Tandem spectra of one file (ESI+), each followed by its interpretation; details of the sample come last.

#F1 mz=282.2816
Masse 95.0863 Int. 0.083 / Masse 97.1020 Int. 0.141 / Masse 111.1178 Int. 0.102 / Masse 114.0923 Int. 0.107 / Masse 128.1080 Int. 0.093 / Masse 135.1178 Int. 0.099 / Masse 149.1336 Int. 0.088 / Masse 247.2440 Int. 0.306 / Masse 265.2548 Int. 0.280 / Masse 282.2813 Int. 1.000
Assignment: A weak lead: FA 18:1 amide, C18H35NO, [M+H]+. Confidence 0.53. Elutes at 2152 s.
Peak formulas, by exact mass: 282.2813 C18H36NO+ (precursor); 265.2548 C18H33O+; 247.2440 C18H31+; 149.1336 C11H17+; 135.1178 C10H15+; 128.1080 C7H14NO+; 114.0923 C6H12NO+; 111.1178 C8H15+; 97.1020 C7H13+; 95.0863 C7H11+

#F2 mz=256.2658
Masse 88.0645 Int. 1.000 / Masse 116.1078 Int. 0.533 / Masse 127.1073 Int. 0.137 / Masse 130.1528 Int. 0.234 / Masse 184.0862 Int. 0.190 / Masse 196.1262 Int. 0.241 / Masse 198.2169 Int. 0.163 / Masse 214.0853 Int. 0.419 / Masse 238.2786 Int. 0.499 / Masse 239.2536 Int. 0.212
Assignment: Small ions: 116.1078 C6H14NO+. Elutes at 2153 s.

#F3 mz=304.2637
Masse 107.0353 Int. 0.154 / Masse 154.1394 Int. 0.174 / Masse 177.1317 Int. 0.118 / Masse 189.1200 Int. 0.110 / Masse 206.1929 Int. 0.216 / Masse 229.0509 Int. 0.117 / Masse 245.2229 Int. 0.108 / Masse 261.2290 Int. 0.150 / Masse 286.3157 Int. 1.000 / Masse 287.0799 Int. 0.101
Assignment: Ion formula C18H35NNaO+; adduct and structure open. Another ion of the same compound would help confirm this. Elutes at 2159 s.

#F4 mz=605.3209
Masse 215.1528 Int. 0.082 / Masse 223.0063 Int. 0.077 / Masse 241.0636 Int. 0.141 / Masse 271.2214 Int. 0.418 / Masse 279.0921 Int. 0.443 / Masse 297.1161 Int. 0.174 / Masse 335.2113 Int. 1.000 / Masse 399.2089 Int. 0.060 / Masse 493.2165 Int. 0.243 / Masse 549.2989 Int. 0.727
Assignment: Ion formula C33H51O6P2+; adduct and structure open. This scan alone may not settle the call. Elutes at 2160 s.

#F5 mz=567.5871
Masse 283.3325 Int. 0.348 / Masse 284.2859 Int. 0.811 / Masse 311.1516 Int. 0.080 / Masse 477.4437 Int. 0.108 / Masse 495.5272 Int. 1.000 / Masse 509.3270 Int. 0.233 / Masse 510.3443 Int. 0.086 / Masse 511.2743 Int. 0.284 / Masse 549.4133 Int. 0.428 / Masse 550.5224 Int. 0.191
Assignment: Best ion formula, uncertain: C36H75N2O2+. Much of the strong signal is not assigned to this ion. Elutes at 2161 s.

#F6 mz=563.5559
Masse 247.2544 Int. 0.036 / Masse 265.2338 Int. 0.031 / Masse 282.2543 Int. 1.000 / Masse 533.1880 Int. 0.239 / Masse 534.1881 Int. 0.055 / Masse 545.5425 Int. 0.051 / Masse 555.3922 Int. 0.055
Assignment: Best ion formula, uncertain: C36H71N2O2+. Another ion of the same compound would help confirm this. Elutes at 2168 s.

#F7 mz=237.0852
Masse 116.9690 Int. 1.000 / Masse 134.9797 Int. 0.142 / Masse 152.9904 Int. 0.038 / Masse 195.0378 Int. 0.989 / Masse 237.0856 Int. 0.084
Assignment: Reads as calcium adduct ion (CaC8H21O3S+). Confidence 0.93. Elutes at 2173 s.

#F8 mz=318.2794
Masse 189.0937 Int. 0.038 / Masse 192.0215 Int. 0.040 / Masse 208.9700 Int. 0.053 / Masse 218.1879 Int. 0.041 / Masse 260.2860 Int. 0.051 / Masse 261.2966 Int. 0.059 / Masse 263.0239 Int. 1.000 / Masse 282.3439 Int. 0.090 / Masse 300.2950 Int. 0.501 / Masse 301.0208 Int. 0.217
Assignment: Best ion formula, uncertain: C19H37NNaO+. Another ion of the same compound would help confirm this. Much of the strong signal is not assigned to this ion. Elutes at 2175 s.

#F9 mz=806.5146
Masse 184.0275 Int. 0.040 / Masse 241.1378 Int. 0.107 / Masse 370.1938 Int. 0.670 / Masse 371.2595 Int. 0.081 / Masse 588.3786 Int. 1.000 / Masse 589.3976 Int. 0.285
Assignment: Best ion formula, uncertain: C48H69N3NaO6+. This scan alone may not settle the call. Elutes at 2181 s.

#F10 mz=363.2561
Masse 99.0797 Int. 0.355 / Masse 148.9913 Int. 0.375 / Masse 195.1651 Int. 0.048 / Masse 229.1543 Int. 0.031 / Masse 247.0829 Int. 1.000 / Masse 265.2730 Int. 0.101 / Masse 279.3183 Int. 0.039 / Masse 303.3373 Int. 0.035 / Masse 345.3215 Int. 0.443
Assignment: Ion formula C22H35O4+; adduct and structure open. This scan alone may not settle the call. Much of the strong signal is not assigned to this ion. Elutes at 2189 s.

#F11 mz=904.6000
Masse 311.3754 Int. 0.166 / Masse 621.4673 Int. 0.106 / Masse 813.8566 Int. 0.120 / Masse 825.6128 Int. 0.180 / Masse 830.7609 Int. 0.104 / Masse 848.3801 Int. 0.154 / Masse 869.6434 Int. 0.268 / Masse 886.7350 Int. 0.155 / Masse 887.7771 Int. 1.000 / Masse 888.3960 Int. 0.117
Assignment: Best ion formula, uncertain: C47H87NO13P+. Much of the strong signal is not assigned to this ion. Elutes at 2192 s.

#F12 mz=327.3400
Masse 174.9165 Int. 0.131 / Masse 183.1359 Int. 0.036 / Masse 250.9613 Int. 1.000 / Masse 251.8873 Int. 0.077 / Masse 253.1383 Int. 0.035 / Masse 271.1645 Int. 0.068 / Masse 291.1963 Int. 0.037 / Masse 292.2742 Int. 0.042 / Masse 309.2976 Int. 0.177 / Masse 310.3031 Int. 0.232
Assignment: Ion formula C20H43N2O+; adduct and structure open. This scan alone may not settle the call. Much of the strong signal is not assigned to this ion. Elutes at 2198 s.

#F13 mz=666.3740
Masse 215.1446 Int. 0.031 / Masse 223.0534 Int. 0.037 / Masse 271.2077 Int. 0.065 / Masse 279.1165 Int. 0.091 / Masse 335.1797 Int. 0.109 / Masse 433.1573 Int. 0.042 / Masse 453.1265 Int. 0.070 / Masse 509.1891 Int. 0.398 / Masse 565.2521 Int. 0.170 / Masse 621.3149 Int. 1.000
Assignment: Mass differences fit C2H7N to 621.3149. Candidate ion formulas, none certain: C35H58NO7P2+, score 0.48. Elutes at 2200 s.

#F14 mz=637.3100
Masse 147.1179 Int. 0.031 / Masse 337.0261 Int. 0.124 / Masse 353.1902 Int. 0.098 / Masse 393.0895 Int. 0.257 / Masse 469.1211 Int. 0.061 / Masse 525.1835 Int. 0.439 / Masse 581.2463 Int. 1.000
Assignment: Mass differences fit C4H8 to 581.2463. Candidate ion formulas, none certain: C33H51O8P2+, score 0.14. Elutes at 2201 s.

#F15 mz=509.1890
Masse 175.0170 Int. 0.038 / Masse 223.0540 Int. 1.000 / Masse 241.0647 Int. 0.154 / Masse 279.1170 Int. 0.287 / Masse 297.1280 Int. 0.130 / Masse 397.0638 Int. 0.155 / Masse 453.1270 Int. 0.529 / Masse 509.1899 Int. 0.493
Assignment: Reads as metal adduct ion. Confidence 0.66. Elutes at 2213 s.

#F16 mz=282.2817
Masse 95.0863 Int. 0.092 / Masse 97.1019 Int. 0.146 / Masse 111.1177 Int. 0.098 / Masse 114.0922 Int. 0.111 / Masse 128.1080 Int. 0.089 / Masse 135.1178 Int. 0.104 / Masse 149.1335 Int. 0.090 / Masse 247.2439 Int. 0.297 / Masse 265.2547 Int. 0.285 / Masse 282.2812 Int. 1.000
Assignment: A weak lead: FA 18:1 amide, C18H35NO, [M+H]+. Confidence 0.53. Elutes at 2220 s.
Peak formulas, by exact mass: 282.2812 C18H36NO+ (precursor); 265.2547 C18H33O+; 247.2439 C18H31+; 149.1335 C11H17+; 135.1178 C10H15+; 128.1080 C7H14NO+; 114.0922 C6H12NO+; 111.1177 C8H15+; 97.1019 C7H13+; 95.0863 C7H11+

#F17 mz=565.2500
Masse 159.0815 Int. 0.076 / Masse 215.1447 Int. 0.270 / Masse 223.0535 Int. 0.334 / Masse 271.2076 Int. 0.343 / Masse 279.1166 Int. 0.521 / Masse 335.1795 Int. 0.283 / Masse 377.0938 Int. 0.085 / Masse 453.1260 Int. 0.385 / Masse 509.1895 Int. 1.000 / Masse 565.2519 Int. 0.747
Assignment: Best ion formula, uncertain: C29H43O7P2+. Confidence 0.58. Elutes at 2221 s.
Peak formulas, by exact mass: 565.2519 C29H43O7P2+ (precursor); 509.1895 C25H35O7P2+; 453.1260 C21H27O7P2+; 377.0938 C15H23O7P2+; 335.1795 C19H28O3P+; 279.1166 C15H20O3P+; 271.2076 C19H27O+; 223.0535 C11H12O3P+; 215.1447 C15H19O+; 159.0815 C11H11O+

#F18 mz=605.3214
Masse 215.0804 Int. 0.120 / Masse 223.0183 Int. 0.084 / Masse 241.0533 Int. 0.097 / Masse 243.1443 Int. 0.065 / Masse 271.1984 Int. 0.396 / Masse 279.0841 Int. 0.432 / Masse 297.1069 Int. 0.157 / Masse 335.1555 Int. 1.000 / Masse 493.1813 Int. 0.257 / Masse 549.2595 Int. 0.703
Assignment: Ion formula C33H51O6P2+; adduct and structure open. This scan alone may not settle the call. Elutes at 2225 s.

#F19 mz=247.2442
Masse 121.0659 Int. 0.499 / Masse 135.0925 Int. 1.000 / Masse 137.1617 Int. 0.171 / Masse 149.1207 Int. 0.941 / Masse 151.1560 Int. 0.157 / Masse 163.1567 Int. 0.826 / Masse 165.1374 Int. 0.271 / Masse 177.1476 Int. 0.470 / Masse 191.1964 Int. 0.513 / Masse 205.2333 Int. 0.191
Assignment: Ion formula C18H31+; adduct and structure open. This scan alone may not settle the call. Much of the strong signal is not assigned to this ion. Elutes at 2231 s.

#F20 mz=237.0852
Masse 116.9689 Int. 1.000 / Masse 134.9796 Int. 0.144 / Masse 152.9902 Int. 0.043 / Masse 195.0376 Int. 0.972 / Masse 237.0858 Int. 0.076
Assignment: Reads as calcium adduct ion (CaC8H21O3S+). Confidence 0.93. Elutes at 2242 s.

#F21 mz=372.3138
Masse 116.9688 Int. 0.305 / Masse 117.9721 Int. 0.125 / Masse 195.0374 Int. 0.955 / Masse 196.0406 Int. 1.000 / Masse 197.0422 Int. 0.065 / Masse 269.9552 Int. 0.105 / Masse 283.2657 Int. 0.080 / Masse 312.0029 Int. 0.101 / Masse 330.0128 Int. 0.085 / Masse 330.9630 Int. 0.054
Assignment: Best ion formula, uncertain: C21H42NO4+. This scan alone may not settle the call. Much of the strong signal is not assigned to this ion. Elutes at 2244 s.

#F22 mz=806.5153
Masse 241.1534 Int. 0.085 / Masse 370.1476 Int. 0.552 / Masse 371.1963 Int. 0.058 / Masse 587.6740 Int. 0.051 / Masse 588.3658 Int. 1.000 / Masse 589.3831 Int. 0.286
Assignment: Best ion formula, uncertain: C48H69N3NaO6+. This scan alone may not settle the call. Elutes at 2249 s.

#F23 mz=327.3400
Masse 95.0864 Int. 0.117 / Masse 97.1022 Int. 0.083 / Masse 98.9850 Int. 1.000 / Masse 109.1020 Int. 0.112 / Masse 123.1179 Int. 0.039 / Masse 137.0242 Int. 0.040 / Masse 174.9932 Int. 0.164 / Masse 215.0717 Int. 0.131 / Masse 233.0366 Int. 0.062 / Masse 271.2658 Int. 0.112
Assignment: Ion formula C20H43N2O+; adduct and structure open. This scan alone may not settle the call. Elutes at 2263 s.

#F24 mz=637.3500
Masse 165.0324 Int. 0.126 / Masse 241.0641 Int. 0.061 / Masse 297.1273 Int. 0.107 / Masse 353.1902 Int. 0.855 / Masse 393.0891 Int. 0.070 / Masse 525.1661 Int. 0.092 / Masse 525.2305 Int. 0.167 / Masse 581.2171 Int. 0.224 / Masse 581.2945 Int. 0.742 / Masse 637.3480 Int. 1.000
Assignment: No annotation. Elutes at 2268 s.

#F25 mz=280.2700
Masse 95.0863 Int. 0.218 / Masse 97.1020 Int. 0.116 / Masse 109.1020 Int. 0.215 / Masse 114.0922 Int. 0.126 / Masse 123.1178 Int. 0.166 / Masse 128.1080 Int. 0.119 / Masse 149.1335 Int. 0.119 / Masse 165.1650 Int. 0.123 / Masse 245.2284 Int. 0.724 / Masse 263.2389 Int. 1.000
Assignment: Unassigned. Elutes at 2269 s.

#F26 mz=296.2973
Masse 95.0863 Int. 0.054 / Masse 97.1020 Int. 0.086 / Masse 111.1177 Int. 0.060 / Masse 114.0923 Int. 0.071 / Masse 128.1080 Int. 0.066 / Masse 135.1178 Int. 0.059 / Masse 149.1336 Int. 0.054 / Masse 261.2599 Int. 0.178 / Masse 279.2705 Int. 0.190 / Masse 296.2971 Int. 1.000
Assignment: A weak lead: FA 19:1 amide, C19H37NO, [M+H]+. Confidence 0.67. Elutes at 2272 s.
Peak formulas, by exact mass: 296.2971 C19H38NO+ (precursor); 279.2705 C19H35O+; 261.2599 C19H33+; 149.1336 C11H17+; 135.1178 C10H15+; 128.1080 C7H14NO+; 114.0923 C6H12NO+; 111.1177 C8H15+; 97.1020 C7H13+; 95.0863 C7H11+

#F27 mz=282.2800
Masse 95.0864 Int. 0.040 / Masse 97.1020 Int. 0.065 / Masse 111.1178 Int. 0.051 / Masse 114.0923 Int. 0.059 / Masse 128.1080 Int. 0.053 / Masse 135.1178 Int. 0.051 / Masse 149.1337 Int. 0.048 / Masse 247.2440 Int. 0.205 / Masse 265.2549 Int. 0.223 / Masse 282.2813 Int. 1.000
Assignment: A weak lead: FA 18:1 amide, C18H35NO, [M+H]+. Confidence 0.53. Elutes at 2281 s.
Peak formulas, by exact mass: 282.2813 C18H36NO+ (precursor); 265.2549 C18H33O+; 247.2440 C18H31+; 149.1337 C11H17+; 135.1178 C10H15+; 128.1080 C7H14NO+; 114.0923 C6H12NO+; 111.1178 C8H15+; 97.1020 C7H13+; 95.0864 C7H11+

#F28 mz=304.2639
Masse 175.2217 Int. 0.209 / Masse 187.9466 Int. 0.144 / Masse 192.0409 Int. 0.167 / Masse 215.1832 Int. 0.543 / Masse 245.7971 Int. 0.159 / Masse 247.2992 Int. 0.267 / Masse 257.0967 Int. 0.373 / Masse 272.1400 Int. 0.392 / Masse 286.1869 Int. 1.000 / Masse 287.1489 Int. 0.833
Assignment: Ion formula C18H35NNaO+; adduct and structure open. Another ion of the same compound would help confirm this. Elutes at 2282 s.

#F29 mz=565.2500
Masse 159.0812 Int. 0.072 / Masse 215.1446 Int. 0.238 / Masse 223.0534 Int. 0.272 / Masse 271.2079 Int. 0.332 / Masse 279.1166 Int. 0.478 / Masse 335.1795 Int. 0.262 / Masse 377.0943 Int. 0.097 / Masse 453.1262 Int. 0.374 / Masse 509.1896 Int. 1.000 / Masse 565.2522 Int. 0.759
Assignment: Best ion formula, uncertain: C29H43O7P2+. Confidence 0.58. Elutes at 2282 s.
Peak formulas, by exact mass: 565.2522 C29H43O7P2+ (precursor); 509.1896 C25H35O7P2+; 453.1262 C21H27O7P2+; 377.0943 C15H23O7P2+; 335.1795 C19H28O3P+; 279.1166 C15H20O3P+; 271.2079 C19H27O+; 223.0534 C11H12O3P+; 215.1446 C15H19O+; 159.0812 C11H11O+

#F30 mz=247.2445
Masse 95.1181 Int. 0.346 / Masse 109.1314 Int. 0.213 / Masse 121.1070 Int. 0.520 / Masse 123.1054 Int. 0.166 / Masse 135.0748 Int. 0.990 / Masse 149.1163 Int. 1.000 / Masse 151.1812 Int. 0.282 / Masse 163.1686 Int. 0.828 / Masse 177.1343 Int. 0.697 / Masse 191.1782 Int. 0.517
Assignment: Ion formula C18H31+; adduct and structure open. This scan alone may not settle the call. Much of the strong signal is not assigned to this ion. Elutes at 2291 s.

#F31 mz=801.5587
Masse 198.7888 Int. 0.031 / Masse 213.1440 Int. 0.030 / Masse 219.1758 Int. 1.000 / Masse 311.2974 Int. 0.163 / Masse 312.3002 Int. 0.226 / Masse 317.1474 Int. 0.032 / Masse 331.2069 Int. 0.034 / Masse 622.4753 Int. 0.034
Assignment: Best ion formula, uncertain: C48H73N4O6+. Another ion of the same compound would help confirm this. Confidence 0.64. Elutes at 2296 s.
Peak formulas, by exact mass: 311.2974 C20H39O2+; 219.1758 C15H23O+

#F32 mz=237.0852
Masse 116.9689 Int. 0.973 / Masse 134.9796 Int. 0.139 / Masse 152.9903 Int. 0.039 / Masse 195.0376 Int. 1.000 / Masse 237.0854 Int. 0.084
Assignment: Reads as calcium adduct ion (CaC8H21O3S+). Confidence 0.93. Elutes at 2302 s.

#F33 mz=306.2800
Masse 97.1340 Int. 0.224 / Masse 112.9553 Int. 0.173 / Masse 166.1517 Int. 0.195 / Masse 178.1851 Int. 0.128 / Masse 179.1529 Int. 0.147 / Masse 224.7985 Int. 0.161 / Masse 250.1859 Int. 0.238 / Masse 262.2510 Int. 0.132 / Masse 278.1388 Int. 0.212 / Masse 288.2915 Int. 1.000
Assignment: Best ion formula, uncertain: C18H37NNaO+. Another ion of the same compound would help confirm this. Much of the strong signal is not assigned to this ion. Elutes at 2315 s.

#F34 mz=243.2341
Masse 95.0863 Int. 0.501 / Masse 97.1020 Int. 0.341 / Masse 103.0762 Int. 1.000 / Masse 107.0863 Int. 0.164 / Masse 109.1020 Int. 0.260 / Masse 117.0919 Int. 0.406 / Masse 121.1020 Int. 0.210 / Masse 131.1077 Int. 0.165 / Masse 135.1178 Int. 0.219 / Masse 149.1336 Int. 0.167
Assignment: C15H31O2+; most likely C15H30O2 as [M+H]+. No structure assigned. Class: Fatty Acyls. Confidence 0.98. Elutes at 2317 s.
Peak formulas, by exact mass: 131.1077 C7H15O2+; 121.1020 C9H13+; 117.0919 C6H13O2+; 109.1020 C8H13+; 107.0863 C8H11+; 103.0762 C5H11O2+; 97.1020 C7H13+; 95.0863 C7H11+
Candidates for C15H30O2 [M+H]+, with the chance of each: 30% Methyl tetradecanoate, CCCCCCCCCCCCCC(=O)OC; 70% not listed

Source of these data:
Sample origin: Mus musculus
Instrument: LTQ Orbitrap Velos
Preparation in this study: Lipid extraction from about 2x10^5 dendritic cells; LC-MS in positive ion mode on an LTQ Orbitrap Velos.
Method: lipidomics, positive mode, LTQ Orbitrap Velos
Treatment: mock inoculum
Material: dendritic cells
Time: 12 h
Study: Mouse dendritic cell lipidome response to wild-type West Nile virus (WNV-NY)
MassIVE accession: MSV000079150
